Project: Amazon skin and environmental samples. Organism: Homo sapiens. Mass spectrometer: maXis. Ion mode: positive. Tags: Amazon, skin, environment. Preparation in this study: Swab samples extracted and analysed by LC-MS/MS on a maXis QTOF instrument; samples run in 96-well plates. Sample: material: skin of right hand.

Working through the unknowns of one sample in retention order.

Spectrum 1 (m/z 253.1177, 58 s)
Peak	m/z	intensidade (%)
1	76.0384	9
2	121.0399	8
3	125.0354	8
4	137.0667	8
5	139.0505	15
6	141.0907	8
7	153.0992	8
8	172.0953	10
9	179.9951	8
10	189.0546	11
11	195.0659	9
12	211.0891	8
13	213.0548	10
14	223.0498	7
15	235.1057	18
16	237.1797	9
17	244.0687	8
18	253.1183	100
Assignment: Precursor loses H2O to 235.1057. Small ions: 76.0384 C2H6NO2+.

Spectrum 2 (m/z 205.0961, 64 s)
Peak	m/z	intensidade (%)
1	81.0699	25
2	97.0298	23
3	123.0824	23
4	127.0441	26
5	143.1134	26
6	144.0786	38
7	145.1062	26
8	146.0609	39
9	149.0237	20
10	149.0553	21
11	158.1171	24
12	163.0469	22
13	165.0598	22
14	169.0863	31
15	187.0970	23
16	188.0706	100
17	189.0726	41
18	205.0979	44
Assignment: Best ion formula, uncertain: C11H13N2O2+. This scan alone may not settle the call. Much of the strong signal is not assigned to this ion.

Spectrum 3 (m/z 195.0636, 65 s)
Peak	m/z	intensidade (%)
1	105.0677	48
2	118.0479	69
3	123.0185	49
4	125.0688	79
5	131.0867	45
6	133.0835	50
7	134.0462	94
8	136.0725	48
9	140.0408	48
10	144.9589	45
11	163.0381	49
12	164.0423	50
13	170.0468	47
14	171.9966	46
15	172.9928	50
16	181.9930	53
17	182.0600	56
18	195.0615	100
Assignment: Best ion formula, uncertain: C8H12NaO4+. Another ion of the same compound would help confirm this. Much of the strong signal is not assigned to this ion.
